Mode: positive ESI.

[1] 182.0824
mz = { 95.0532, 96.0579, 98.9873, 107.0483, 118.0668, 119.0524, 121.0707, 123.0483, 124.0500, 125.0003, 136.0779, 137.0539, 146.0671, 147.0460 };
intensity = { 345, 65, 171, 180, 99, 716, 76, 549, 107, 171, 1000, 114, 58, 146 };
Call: Losses from the precursor: H2O + NH3 to 147.0460, CH2O2 to 136.0779. By mass alone: 118.0668 C8H8N+. tR 0.3 min.

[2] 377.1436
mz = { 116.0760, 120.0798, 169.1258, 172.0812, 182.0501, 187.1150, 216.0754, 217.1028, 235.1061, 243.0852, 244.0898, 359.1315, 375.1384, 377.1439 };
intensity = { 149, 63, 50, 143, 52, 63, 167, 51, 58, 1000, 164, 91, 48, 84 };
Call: Tentatively Riboflavin, Cc1cc2nc3c(=O)[nH]c(=O)nc-3n(CC(O)C(O)C(O)CO)c2cc1C (C17H20N4O6, [M+H]+). Class: Pteridines and derivatives. Estimated probability 0.58. tR 2.8 min.
Ranked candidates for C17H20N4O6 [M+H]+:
Riboflavin, Cc1cc2nc3c(=O)[nH]c(=O)nc-3n(CC(O)C(O)C(O)CO)c2cc1C: 58%
Cc1ccc2c(nc3c(=O)[nH]c(=O)nc-3n2CC(O)C(O)C(O)CO)c1C: 9%
something else: 33%
Assigned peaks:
216.0754 = C8H12N2O5+•
243.0852 = C9H13N3O5+•

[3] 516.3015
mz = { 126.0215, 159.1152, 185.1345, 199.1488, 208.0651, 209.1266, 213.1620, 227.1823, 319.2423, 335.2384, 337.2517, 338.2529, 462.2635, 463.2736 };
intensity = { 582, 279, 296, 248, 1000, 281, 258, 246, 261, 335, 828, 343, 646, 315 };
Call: Tentatively Taurocholic acid, CC(CCC(=O)NCCS(=O)(=O)O)C1CCC2C3C(O)CC4CC(O)CCC4(C)C3CC(O)C12C or a related isomer (C26H45NO7S, [M+H]+). Class: Steroids and steroid derivatives. Estimated probability 0.56. tR 4.0 min.
Assigned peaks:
126.0215 = C2H8NO3S+
185.1345 = C14H17+
199.1488 = C15H19+
208.0651 = C7H14NO4S+
319.2423 = C24H31+ loss of C2H15NO7S
335.2384 = C24H31O+ loss of C2H15NO6S
337.2517 = C24H33O+ loss of C2H13NO6S
463.2736 = C23H43O7S+ loss of C3H3N

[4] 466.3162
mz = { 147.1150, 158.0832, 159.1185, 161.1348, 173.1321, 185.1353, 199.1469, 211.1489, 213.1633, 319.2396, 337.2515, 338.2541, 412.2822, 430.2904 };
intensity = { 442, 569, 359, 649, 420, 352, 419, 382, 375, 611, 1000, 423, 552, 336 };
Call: The ion is C26H44NO6+. tR 4.2 min.

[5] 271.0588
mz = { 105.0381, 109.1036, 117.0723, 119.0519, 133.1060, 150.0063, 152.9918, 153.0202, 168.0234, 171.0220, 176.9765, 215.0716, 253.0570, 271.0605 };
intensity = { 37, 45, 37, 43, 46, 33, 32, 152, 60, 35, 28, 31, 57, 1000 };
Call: Best ion formula, uncertain: C15H11O5+. tR 4.3 min.

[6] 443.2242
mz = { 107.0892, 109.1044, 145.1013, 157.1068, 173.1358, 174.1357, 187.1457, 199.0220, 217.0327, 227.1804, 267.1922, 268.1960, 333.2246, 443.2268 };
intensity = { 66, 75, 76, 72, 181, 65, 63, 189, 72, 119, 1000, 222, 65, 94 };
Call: Best ion formula, uncertain: C20H36NaO9+. tR 4.7 min.

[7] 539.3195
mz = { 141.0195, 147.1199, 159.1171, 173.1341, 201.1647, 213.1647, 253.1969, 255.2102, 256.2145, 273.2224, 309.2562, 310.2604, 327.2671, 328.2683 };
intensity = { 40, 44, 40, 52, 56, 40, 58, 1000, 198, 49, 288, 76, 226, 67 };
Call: Best ion formula, uncertain: C29H47O9+. Class: Steroids and steroid derivatives. Estimated probability 0.88. tR 4.9 min.
Assigned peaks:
141.0195 = C6H5O4+
173.1341 = C13H17+
201.1647 = C15H21+
213.1647 = C16H21+
253.1969 = C19H25+
255.2102 = C19H27+
273.2224 = C19H29O+

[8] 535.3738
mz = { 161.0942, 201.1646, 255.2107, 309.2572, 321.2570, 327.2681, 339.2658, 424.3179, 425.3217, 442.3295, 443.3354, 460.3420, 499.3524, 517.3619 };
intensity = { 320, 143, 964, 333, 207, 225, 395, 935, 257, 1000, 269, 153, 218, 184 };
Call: Ion C30H51N2O6+, likely [M+H]+ of C30H50N2O6; structure open. Class: Steroids and steroid derivatives. Estimated probability 0.87. tR 4.9 min.
Ranked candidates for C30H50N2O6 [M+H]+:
CC(CCC(=O)NCCCC(=O)NCC(=O)O)C1CCC2C3C(O)CC4CC(O)CCC4(C)C3CCC12C (in silico): 8%
CCC(NC(=O)CCC(C)C1CCC2C3C(O)CC4CC(O)CCC4(C)C3CCC12C)C(=O)NCC(=O)O (in silico): 3%
something else: 89%
Assigned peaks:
161.0942 = C6H13N2O3+
201.1646 = C15H21+
255.2107 = C19H27+
321.2570 = C19H33N2O2+
339.2658 = C19H35N2O3+ loss of C11H16O3
424.3179 = C25H44O5+•
460.3420 = C28H46NO4+ loss of C2H5NO2
499.3524 = C30H47N2O4+ loss of 2 H2O

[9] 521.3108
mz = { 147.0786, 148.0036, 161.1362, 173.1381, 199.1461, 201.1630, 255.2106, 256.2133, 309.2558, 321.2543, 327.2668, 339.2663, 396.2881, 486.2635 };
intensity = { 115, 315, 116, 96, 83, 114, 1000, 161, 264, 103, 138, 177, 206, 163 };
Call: Best ion formula, uncertain: C29H46NO5S+. What was isolated is the M+1 isotope of that ion. Estimated probability 0.52. tR 4.9 min.

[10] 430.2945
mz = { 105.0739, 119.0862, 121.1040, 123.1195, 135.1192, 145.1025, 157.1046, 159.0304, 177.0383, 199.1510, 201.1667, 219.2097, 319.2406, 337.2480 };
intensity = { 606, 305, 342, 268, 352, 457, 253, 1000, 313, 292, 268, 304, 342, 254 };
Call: By mass alone: 145.1025 C11H13+, 119.0862 C9H11+. tR 5.0 min.

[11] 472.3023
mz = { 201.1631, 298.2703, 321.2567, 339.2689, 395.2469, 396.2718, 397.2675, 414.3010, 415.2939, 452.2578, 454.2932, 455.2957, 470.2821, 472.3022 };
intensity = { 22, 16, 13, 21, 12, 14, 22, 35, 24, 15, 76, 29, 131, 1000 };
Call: Ion C26H43NNaO5+, likely [M+Na]+ of C26H43NO5; structure open. tR 5.1 min.

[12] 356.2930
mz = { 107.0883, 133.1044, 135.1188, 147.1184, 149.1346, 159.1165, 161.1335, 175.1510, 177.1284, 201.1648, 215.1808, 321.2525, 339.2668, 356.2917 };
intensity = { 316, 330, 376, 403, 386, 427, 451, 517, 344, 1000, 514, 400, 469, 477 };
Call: Best ion formula, uncertain: C24H38NO+. Estimated probability 0.69. tR 5.1 min.
Ranked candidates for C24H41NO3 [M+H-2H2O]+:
CC(CCC(N)=O)C1CCC2C3C(O)CC4CC(O)CCC4(C)C3CCC12C: 23%
CC(CCC(N)=O)C1CCC2C3CC(O)C4CC(O)CCC4(C)C3CCC12C (in silico): 7%
something else: 70%
Assigned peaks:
147.1184 = C11H15+
159.1165 = C12H15+ loss of C12H23NO
161.1335 = C12H17+ loss of C12H21NO
177.1284 = C12H17O+ loss of C12H21N
201.1648 = C15H21+ loss of C9H17NO
215.1808 = C16H23+ loss of C8H15NO

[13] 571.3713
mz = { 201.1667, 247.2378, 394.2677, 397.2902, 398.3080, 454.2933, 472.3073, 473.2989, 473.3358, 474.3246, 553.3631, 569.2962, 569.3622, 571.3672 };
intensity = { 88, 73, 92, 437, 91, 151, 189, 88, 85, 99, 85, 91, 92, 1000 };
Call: Ranked ion formulas (unconfirmed): C26H56N2O9P+ 0.29; C31H52N2NaO6+ 0.20. Losses from the precursor: H2O to 553.3631. tR 5.3 min.

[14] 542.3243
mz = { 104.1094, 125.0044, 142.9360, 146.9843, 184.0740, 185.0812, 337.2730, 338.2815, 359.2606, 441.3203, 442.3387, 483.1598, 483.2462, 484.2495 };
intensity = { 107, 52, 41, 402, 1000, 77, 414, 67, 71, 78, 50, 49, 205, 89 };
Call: Best ion formula, uncertain: C26H50NNaO7P+. Class: Glycerophospholipids. Estimated probability 0.87. tR 5.7 min.
Assigned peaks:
146.9843 = C4H4O4P+
185.0812 = C9H13O4+
359.2606 = C23H35O3+ loss of C3H15NNaO4P

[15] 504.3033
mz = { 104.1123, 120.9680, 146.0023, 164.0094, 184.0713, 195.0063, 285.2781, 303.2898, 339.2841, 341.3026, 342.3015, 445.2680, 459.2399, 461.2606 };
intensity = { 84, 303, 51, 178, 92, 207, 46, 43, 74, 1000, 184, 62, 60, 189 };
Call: The ion is C23H48NNaO7P+. tR 6.3 min.

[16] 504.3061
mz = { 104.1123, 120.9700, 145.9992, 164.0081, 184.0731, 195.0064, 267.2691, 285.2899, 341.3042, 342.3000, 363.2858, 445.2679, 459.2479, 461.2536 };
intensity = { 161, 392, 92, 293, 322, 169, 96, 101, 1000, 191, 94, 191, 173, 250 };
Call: Best ion formula, uncertain: C23H48NNaO7P+. Class: Glycerophospholipids. Estimated probability 0.56. tR 6.3 min.
Assigned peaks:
120.9700 = C2H2O4P+
145.9992 = C2H6NNaO3P+
164.0081 = C2H8NNaO4P+
267.2691 = C18H35O+
341.3042 = C21H41O3+ loss of C2H7NNaO4P
342.3000 = C20H40NO3+ loss of C3H8NaO4P
445.2679 = C21H43NaO6P+ loss of C2H5NO
459.2479 = C21H41NaO7P+ loss of C2H7N

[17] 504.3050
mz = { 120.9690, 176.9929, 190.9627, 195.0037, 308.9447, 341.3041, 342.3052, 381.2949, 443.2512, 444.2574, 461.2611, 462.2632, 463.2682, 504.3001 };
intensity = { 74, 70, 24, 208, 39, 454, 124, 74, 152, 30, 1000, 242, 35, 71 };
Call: Tentatively the lipid LPE 18:0 (C23H48NO7P, [M+Na]+). tR 6.3 min.

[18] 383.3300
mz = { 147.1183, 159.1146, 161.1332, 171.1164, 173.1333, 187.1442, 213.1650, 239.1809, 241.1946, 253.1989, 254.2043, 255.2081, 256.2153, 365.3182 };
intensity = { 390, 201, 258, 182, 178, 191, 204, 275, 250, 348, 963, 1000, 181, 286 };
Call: The ion is C27H43O+. tR 6.5 min.

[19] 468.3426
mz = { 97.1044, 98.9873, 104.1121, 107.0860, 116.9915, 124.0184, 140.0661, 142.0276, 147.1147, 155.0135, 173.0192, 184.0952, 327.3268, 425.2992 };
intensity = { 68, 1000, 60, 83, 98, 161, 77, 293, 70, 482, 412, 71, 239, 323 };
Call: Likely the lipid LPE O-18:0 (C23H50NO6P, [M+H]+). Estimated probability 0.89. tR 6.5 min.
Assigned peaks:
107.0860 = C8H11+
142.0276 = C2H9NO4P+
327.3268 = C21H43O2+ loss of C2H8NO4P

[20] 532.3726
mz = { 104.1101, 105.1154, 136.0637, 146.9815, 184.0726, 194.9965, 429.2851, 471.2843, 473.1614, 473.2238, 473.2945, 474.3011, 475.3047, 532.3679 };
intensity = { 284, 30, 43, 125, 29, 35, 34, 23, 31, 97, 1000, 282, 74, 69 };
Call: The ion is C26H56NNaO6P+. A better scan would help confirm this. Much of the strong signal is not assigned to this ion. tR 6.6 min.

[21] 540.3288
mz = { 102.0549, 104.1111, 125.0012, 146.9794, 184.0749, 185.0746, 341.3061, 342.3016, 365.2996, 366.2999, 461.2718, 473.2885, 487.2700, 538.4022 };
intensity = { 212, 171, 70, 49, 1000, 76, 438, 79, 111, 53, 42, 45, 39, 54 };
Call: Best ion formula, uncertain: C25H51NO9P+. Class: Glycerophospholipids. Estimated probability 0.51. tR 6.6 min.
Assigned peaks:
102.0549 = C4H8NO2+
125.0012 = C2H6O4P+
184.0749 = C5H15NO4P+
341.3061 = C21H41O3+ loss of C4H10NO6P
342.3016 = C20H40NO3+ loss of C5H11O6P
366.2999 = C22H40NO3+ loss of C3H11O6P
461.2718 = C23H42O7P+ loss of C2H9NO2
473.2885 = C21H46O9P+ loss of C4H5N

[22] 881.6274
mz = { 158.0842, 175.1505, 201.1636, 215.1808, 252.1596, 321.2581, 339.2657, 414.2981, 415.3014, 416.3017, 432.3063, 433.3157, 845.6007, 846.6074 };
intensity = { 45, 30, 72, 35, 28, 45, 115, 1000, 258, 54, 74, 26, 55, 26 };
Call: Tentatively CC(CCC(=O)NCC(=O)OC1CCC2(C)C(C1)CC(O)C1C2CCC2(C)C(C(C)CCC(=O)NCC(=O)O)CCC12)C1CCC2C3C(O)CC4CC(O)CCC4(C)C3CCC12C (C52H84N2O9, [M+H]+). Class: Steroids and steroid derivatives. Estimated probability 0.52. tR 6.7 min.
Ranked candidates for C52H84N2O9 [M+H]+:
CC(CCC(=O)NCC(=O)OC1CCC2(C)C(C1)CC(O)C1C2CCC2(C)C(C(C)CCC(=O)NCC(=O)O)CCC12)C1CCC2C3C(O)CC4CC(O)CCC4(C)C3CCC12C: 52%
CC(CCC(=O)NCC(=O)O)C1CCC2C3C(O)CC4CC(OC(=O)CNC(=O)CCC(C)C5CCC6C7CCC8CC(O)CCC8(C)C7CC(O)C56C)CCC4(C)C3CCC12C: 10%
CC(CCC(=O)NCC(=O)OC1CCC2(C)C(CCC3C2CC(O)C2(C)C(C(C)CCC(=O)NCC(=O)O)CCC32)C1)C1CCC2C3CCC4CC(O)CCC4(C)C3CC(O)C12C: 3%
something else: 35%
Assigned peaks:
201.1636 = C15H21+
321.2581 = C24H33+
339.2657 = C19H35N2O3+

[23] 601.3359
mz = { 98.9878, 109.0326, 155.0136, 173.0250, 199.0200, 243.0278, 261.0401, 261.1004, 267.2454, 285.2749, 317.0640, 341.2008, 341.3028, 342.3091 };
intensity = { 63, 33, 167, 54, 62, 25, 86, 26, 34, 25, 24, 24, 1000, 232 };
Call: Best ion formula, uncertain: C27H54O12P+. A better scan would help confirm this. tR 6.7 min.

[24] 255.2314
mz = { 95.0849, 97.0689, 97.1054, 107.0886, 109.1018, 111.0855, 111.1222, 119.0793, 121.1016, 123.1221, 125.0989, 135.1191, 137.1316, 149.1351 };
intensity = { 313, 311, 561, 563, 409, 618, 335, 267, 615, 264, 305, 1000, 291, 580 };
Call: The ion is C16H31O2+. Much of the strong signal is not assigned to this ion. tR 7.1 min.

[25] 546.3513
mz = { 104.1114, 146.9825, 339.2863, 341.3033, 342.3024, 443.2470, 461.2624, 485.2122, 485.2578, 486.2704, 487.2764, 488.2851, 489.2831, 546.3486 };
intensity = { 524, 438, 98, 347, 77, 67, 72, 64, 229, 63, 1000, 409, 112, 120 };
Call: Best ion formula, uncertain: C26H54NNaO7P+. Another ion of the same compound would help confirm this. tR 7.3 min.

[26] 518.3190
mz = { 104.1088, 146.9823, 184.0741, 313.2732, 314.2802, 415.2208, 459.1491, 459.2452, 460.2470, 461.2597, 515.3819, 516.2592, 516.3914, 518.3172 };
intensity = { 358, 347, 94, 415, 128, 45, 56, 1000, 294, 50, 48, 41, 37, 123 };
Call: Best ion formula, uncertain: C24H50NNaO7P+. A better scan would help confirm this. tR 7.5 min.

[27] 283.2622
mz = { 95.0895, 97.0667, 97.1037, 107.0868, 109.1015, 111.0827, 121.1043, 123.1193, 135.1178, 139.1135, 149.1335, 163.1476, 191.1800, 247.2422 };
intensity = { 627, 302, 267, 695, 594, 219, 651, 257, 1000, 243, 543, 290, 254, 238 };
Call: Best ion formula, uncertain: C18H35O2+. A better scan would help confirm this. tR 7.6 min.

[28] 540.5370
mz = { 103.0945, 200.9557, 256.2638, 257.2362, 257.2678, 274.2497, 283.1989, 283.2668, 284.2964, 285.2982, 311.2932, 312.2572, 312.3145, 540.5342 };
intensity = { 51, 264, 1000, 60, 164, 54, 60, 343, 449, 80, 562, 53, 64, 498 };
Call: Best ion formula, uncertain: C34H70NO3+. A better scan would help confirm this. Estimated probability 0.69. tR 8.0 min.
Assigned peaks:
256.2638 = C16H34NO+
283.2668 = C18H35O2+
284.2964 = C18H38NO+
540.5342 = C34H70NO3+ precursor

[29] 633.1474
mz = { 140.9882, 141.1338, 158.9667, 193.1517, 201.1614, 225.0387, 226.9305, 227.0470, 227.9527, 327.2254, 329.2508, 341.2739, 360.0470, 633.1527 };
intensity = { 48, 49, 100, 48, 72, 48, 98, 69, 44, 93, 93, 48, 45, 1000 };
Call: Likely siloxane background ion. A better scan would help confirm this. Estimated probability 0.93. tR 8.2 min.

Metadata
Source given for the study: animalia
Mass spectrometer: maXis
Preparation in this study: Bile extracts, positive mode LC-MS/MS on a Bruker maXis instrument.
Method: positive mode LC-MS/MS, maXis
Material: bile
Title: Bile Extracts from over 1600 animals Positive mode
